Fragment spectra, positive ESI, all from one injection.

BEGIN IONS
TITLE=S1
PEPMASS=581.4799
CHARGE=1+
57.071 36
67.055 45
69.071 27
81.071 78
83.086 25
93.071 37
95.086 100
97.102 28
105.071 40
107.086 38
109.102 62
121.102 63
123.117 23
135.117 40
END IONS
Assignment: Small ions: 121.102 C9H13+, 109.102 C8H13+, 95.086 C7H11+. Retention 7.9 min.

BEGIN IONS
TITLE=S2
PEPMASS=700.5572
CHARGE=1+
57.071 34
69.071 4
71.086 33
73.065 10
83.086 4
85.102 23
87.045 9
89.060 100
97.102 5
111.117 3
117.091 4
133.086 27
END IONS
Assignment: Small ions: 133.086 C6H13O3+, 89.060 C4H9O2+, 71.086 C5H11+. Often a marker: 133.086 (polyethylene glycol unit), 89.060 (polyethylene glycol unit); isomers are possible. Retention 8.1 min.

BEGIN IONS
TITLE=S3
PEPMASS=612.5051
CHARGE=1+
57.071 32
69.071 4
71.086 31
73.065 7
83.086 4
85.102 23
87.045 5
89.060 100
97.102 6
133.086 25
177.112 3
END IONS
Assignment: Small ions: 133.086 C6H13O3+, 89.060 C4H9O2+, 71.086 C5H11+. Often a marker: 133.086 (polyethylene glycol unit), 89.060 (polyethylene glycol unit); isomers are possible. Retention 8.1 min.

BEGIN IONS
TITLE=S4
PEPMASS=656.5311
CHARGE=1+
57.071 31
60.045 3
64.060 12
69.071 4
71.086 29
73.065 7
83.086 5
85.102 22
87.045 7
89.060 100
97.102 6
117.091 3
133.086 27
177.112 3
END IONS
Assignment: Small ions: 133.086 C6H13O3+, 89.060 C4H9O2+, 71.086 C5H11+. Often a marker: 133.086 (polyethylene glycol unit), 89.060 (polyethylene glycol unit); isomers are possible. Retention 8.2 min.

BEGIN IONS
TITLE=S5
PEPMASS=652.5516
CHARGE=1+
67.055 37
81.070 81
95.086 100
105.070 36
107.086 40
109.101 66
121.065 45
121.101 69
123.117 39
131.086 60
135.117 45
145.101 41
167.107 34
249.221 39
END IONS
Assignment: Small ions: 121.101 C9H13+, 95.086 C7H11+, 81.070 C6H9+. Retention 8.4 min.

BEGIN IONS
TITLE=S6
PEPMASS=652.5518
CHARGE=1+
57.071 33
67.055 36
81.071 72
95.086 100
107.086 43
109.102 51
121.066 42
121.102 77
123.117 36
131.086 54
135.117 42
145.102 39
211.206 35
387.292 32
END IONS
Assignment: Small ions: 131.086 C10H11+, 121.102 C9H13+, 107.086 C8H11+. Retention 8.3 min.

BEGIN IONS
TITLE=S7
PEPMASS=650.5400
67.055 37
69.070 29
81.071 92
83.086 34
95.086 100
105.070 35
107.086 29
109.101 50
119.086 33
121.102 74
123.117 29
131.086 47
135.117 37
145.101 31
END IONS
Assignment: Small ions: 121.102 C9H13+, 95.086 C7H11+, 81.071 C6H9+. Retention 8.4 min.

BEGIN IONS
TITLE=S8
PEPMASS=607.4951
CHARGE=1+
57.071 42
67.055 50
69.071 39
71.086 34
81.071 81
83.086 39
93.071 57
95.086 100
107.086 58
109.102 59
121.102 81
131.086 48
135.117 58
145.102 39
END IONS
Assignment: Small ions: 121.102 C9H13+, 109.102 C8H13+, 95.086 C7H11+. Retention 8.0 min.

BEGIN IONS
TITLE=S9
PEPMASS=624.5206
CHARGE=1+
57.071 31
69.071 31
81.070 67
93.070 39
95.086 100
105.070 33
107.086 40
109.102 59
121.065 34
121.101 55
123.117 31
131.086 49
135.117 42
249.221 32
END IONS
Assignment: Small ions: 109.102 C8H13+, 95.086 C7H11+, 81.070 C6H9+. Retention 8.4 min.

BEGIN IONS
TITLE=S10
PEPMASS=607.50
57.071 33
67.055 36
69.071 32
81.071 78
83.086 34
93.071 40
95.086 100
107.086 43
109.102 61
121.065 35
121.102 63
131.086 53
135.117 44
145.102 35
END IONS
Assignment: Small ions: 121.102 C9H13+, 95.086 C7H11+, 81.071 C6H9+. Retention 8.5 min.

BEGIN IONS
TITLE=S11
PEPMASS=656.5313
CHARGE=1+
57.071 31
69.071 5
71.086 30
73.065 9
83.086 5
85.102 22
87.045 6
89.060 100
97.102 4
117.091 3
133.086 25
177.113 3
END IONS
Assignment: Small ions: 133.086 C6H13O3+, 89.060 C4H9O2+, 71.086 C5H11+. Often a marker: 133.086 (polyethylene glycol unit), 89.060 (polyethylene glycol unit); isomers are possible. Retention 8.1 min.

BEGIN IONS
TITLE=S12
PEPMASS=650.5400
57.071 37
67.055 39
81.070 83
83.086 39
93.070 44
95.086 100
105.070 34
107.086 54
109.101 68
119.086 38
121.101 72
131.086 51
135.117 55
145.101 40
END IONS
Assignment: Small ions: 121.101 C9H13+, 95.086 C7H11+, 81.070 C6H9+. Retention 8.4 min.

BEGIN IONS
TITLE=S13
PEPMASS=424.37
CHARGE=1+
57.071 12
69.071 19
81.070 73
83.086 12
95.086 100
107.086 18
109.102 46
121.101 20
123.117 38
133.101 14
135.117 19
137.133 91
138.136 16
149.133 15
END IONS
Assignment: Small ions: 137.133 C10H17+, 95.086 C7H11+, 81.070 C6H9+. Retention 8.0 min.

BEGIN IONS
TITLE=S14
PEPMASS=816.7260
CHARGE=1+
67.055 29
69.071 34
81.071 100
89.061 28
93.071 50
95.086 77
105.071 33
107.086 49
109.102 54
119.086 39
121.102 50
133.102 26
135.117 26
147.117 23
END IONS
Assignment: Small ions: 121.102 C9H13+, 109.102 C8H13+, 107.086 C8H11+. Retention 8.4 min.

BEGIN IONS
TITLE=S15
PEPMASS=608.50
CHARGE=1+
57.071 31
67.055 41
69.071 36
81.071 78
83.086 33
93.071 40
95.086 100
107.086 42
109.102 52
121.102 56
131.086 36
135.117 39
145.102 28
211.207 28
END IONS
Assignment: Small ions: 121.102 C9H13+, 109.102 C8H13+, 107.086 C8H11+. Retention 8.3 min.

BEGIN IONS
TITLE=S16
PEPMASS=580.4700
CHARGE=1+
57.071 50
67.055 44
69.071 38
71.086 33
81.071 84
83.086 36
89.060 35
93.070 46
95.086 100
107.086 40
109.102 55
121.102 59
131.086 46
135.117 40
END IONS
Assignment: Small ions: 121.102 C9H13+, 95.086 C7H11+, 81.071 C6H9+. Retention 8.0 min.

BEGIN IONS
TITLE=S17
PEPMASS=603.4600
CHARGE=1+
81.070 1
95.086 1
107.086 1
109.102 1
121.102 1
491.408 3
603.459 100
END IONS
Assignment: Small ions: 109.102 C8H13+, 107.086 C8H11+, 81.070 C6H9+. Retention 8.3 min.

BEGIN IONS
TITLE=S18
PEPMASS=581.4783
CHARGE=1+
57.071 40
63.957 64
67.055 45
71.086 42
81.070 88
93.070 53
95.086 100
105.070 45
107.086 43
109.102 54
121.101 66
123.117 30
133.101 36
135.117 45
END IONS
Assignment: Small ions: 121.101 C9H13+, 95.086 C7H11+, 81.070 C6H9+. Retention 8.1 min.

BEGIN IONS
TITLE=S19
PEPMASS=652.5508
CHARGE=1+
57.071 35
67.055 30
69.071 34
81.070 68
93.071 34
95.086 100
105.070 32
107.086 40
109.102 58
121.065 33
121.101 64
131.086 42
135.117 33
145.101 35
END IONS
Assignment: Small ions: 121.101 C9H13+, 95.086 C7H11+, 81.070 C6H9+. Retention 8.4 min.

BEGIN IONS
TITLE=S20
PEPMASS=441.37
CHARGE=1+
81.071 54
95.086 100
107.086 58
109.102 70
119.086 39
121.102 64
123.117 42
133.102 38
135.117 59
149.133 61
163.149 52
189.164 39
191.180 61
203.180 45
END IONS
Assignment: Small ions: 121.102 C9H13+, 109.102 C8H13+, 95.086 C7H11+. Retention 7.9 min.

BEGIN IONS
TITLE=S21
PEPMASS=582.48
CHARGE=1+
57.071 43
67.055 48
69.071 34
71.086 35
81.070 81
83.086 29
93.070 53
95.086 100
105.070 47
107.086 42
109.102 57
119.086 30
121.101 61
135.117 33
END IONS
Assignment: Small ions: 121.101 C9H13+, 95.086 C7H11+, 81.070 C6H9+. Retention 8.2 min.

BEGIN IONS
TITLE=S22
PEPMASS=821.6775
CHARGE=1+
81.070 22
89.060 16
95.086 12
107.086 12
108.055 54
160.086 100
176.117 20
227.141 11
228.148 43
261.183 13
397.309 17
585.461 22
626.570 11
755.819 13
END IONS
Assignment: Small ions: 107.086 C8H11+, 89.060 C4H9O2+, 81.070 C6H9+. Often a marker: 89.060 (polyethylene glycol unit); isomers are possible. Retention 8.4 min.

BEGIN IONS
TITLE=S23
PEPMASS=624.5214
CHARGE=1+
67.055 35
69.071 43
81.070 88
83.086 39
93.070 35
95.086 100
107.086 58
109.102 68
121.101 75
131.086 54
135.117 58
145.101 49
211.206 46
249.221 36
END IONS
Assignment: Small ions: 121.101 C9H13+, 95.086 C7H11+, 81.070 C6H9+. Retention 7.9 min.

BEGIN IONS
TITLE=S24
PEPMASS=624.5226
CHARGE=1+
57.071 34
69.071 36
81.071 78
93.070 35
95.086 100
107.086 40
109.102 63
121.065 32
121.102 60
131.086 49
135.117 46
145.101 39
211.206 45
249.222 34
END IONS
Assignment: Small ions: 109.102 C8H13+, 95.086 C7H11+, 81.071 C6H9+. Retention 8.3 min.

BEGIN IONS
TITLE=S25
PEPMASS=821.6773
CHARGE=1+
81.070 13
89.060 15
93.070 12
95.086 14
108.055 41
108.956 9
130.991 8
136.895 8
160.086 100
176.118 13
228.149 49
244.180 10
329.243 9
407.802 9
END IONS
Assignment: Small ions: 95.086 C7H11+, 89.060 C4H9O2+, 81.070 C6H9+. Often a marker: 89.060 (polyethylene glycol unit); isomers are possible. Retention 8.4 min.

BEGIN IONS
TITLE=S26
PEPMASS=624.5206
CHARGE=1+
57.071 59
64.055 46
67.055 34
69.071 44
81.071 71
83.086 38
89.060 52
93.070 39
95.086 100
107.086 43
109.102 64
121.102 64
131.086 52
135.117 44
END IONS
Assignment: Small ions: 121.102 C9H13+, 95.086 C7H11+, 81.071 C6H9+. Retention 8.0 min.

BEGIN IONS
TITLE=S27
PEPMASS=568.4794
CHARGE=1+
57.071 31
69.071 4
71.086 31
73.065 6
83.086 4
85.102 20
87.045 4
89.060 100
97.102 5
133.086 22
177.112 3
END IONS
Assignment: Small ions: 133.086 C6H13O3+, 89.060 C4H9O2+, 71.086 C5H11+. Often a marker: 133.086 (polyethylene glycol unit), 89.060 (polyethylene glycol unit); isomers are possible. Retention 8.2 min.

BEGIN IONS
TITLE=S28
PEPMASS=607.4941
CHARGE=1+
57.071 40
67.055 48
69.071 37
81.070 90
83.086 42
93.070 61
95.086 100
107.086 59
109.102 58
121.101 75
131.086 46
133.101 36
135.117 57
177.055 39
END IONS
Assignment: Small ions: 121.101 C9H13+, 95.086 C7H11+, 81.070 C6H9+. Retention 8.2 min.

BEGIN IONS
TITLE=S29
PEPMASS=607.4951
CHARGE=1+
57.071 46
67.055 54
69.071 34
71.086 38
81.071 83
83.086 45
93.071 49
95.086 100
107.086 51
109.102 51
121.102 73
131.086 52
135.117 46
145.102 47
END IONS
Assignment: Small ions: 121.102 C9H13+, 95.086 C7H11+, 81.071 C6H9+. Retention 8.1 min.

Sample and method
Organism: Euphorbiaceae
MS platform: Q-Exactive Plus
Preparation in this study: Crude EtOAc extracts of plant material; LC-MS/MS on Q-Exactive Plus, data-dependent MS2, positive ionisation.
Material: plant crude extract
Setting: New Caledonia
Method: Q-Exactive Plus, ddMS2, positive mode
Extract: ethyl acetate
Study: New Caledonian Euphorbiaceae part2
Accession: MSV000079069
